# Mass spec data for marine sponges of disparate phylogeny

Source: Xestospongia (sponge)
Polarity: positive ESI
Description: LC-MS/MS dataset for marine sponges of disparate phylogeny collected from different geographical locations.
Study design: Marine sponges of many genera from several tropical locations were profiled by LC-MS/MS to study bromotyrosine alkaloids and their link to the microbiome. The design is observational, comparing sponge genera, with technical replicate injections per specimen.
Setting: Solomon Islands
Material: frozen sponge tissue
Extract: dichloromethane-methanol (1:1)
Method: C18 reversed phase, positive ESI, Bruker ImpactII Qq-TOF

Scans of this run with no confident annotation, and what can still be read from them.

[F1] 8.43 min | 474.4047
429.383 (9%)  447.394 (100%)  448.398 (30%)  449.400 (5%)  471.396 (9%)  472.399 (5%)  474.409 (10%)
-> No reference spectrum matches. Tentative formulas, best first: C29H52N3O2+, score 0.10. Losses from the precursor: HCN to 447.394.

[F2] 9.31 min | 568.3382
86.097 (4%)[C5H12N+]  125.000 (6%)[C2H6O4P+]  184.073 (100%)[C5H15NO4P+]  185.076 (8%)  568.341 (29%)[C30H51NO7P+ (precursor)]
-> Likely the lipid LPC 22:6 (C30H50NO7P, [M+H]+). Confidence 0.83.

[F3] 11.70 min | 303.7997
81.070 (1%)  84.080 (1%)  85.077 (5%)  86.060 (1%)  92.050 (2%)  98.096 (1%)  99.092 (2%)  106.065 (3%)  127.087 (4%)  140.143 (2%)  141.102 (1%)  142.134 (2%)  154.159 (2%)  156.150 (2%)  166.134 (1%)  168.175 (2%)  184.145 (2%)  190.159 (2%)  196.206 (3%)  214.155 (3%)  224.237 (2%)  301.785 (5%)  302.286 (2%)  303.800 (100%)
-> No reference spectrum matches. Formula: undetermined. Fragments with one fitting formula: 99.092 C5H11N2+, 98.096 C6H12N+, 92.050 C6H6N+, 86.060 C4H8NO+, 85.077 C4H9N2+, 84.080 C5H10N+, 81.070 C6H9+. Possible markers: 84.080 (lysine or pipecolate immonium).

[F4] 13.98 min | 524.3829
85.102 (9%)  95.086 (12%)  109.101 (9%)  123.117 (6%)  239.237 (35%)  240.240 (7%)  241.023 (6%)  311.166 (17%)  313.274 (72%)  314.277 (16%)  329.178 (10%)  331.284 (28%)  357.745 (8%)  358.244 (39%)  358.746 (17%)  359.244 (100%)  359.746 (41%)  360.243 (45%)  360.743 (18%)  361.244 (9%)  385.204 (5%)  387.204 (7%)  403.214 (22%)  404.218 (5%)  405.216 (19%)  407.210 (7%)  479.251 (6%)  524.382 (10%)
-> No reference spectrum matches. Formula: undetermined. Fragments with one fitting formula: 123.117 C9H15+, 109.101 C8H13+, 95.086 C7H11+, 85.102 C6H13+.

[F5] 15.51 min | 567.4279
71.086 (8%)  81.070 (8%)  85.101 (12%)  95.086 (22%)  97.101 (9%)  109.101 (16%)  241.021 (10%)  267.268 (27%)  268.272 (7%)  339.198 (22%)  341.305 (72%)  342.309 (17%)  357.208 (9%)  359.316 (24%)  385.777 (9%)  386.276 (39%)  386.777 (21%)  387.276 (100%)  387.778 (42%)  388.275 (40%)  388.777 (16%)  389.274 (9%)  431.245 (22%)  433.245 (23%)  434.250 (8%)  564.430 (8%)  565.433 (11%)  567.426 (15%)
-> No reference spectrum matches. Formula: undetermined. Fragments with one fitting formula: 109.101 C8H13+, 97.101 C7H13+, 95.086 C7H11+, 85.101 C6H13+, 81.070 C6H9+, 71.086 C5H11+.

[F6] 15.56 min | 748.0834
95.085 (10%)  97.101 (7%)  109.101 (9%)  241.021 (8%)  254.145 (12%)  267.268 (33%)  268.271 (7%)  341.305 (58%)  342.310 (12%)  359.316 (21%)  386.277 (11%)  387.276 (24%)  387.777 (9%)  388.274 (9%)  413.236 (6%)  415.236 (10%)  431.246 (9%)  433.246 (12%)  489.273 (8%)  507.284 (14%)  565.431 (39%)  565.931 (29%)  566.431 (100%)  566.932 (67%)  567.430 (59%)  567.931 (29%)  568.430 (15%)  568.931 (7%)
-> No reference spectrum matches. Formula: undetermined. Fragments with one fitting formula: 109.101 C8H13+, 97.101 C7H13+, 95.085 C7H11+.

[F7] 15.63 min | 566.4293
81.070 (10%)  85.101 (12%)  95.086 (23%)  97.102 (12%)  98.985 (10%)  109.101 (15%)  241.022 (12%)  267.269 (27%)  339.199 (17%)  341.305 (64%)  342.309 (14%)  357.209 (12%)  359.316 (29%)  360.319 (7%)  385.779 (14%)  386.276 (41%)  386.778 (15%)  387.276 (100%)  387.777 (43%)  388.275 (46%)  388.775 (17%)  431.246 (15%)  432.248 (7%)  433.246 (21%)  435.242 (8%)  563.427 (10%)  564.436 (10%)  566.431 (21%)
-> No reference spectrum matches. Formula: undetermined. Fragments with one fitting formula: 109.101 C8H13+, 97.102 C7H13+, 95.086 C7H11+, 85.101 C6H13+, 81.070 C6H9+.

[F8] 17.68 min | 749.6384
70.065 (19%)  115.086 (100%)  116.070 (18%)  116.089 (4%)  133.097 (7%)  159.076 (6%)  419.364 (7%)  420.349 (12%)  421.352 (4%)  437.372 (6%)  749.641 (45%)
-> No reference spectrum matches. Tentative formulas, best first: C45H85N2O6+, score 0.14. Fragments with one fitting formula: 116.070 C5H10NO2+, 115.086 C5H11N2O+, 70.065 C4H8N+. Possible markers: 70.065 (proline immonium).

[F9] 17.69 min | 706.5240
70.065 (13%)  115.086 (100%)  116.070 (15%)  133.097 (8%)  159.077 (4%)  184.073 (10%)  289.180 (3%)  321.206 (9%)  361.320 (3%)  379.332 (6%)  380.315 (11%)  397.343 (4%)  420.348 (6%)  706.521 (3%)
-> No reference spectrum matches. Formula: undetermined. Fragments with one fitting formula: 116.070 C5H10NO2+, 115.086 C5H11N2O+, 70.065 C4H8N+.

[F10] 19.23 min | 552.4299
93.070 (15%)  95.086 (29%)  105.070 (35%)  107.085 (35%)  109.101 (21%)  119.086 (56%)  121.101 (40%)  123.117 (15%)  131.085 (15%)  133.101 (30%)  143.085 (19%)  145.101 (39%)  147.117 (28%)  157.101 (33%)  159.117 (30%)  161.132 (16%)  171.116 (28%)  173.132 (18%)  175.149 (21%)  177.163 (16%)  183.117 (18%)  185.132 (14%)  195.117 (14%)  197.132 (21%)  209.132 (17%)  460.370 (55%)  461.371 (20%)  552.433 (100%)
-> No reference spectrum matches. Formula: undetermined. Fragments with one fitting formula: 173.132 C13H17+, 161.132 C12H17+, 159.117 C12H15+, 157.101 C12H13+, 147.117 C11H15+, 145.101 C11H13+, 133.101 C10H13+, 131.085 C10H11+, 123.117 C9H15+, 121.101 C9H13+, 119.086 C9H11+, 109.101 C8H13+, 107.085 C8H11+, 105.070 C8H9+, 95.086 C7H11+, 93.070 C7H9+.

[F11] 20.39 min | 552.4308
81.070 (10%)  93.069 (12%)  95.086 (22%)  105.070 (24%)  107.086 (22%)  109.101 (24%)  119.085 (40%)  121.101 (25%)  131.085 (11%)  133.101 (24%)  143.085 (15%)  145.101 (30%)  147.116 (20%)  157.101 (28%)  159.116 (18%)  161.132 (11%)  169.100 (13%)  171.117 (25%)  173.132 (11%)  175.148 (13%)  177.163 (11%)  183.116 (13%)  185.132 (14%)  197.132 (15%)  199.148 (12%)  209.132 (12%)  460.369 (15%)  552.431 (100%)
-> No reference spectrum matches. Formula: undetermined. Fragments with one fitting formula: 171.117 C13H15+, 161.132 C12H17+, 159.116 C12H15+, 157.101 C12H13+, 147.116 C11H15+, 145.101 C11H13+, 143.085 C11H11+, 133.101 C10H13+, 131.085 C10H11+, 121.101 C9H13+, 119.085 C9H11+, 109.101 C8H13+, 107.086 C8H11+, 105.070 C8H9+, 95.086 C7H11+, 93.069 C7H9+, 81.070 C6H9+.

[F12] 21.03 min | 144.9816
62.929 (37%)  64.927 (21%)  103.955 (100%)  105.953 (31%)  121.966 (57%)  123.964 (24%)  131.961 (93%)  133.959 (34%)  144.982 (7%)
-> Likely inorganic or metal-containing ion. Confidence 0.80.

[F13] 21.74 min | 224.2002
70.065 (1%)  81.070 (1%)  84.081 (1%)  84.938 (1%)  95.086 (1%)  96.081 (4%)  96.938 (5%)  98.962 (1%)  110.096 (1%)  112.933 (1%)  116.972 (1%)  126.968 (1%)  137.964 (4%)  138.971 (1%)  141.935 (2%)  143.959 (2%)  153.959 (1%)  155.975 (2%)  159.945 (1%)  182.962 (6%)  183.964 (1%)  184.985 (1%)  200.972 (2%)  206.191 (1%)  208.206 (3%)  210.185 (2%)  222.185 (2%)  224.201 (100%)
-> Ion formula probably C14H26NO+.

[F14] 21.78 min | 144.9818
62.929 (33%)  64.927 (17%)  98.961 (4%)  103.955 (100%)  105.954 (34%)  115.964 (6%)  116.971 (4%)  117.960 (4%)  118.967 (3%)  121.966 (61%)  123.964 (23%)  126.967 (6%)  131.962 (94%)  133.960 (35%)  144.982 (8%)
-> Likely inorganic or metal-containing ion. Confidence 0.80.

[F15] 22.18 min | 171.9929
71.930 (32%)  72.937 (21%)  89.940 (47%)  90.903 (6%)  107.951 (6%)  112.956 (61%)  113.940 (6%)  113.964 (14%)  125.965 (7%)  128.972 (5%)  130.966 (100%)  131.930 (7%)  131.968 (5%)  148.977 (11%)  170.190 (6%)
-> Likely inorganic or metal-containing ion. Confidence 0.80.
